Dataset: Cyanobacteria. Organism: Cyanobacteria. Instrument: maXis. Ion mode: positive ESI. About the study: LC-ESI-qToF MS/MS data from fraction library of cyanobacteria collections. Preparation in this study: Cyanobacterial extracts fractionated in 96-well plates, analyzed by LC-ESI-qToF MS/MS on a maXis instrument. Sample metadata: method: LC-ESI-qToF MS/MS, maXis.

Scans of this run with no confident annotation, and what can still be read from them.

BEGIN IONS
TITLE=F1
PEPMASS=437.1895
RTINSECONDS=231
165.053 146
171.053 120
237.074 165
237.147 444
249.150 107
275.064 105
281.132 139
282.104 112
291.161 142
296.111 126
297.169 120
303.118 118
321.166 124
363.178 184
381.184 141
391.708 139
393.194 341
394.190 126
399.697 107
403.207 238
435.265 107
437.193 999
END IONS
Tentative composition C24H30NaO6+. Another ion of the same compound would help confirm this.

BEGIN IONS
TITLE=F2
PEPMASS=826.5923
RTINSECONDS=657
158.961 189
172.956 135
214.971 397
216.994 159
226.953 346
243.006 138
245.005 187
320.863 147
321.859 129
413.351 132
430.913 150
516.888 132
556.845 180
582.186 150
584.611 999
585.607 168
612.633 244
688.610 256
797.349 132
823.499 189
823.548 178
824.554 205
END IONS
Tentative composition C44H86NNaO9P+. Another ion of the same compound would help confirm this.

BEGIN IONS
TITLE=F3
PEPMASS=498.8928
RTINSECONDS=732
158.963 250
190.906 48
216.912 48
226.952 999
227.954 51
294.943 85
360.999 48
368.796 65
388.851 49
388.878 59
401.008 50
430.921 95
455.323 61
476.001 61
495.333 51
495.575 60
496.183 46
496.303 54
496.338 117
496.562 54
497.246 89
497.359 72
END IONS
Reads as inorganic or metal-containing ion. This scan alone may not settle the call.

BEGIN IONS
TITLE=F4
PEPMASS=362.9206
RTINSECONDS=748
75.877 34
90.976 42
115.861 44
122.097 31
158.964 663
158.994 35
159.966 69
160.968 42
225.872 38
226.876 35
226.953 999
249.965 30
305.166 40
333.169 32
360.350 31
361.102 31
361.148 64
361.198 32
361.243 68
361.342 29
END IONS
Reads as inorganic or metal-containing ion.
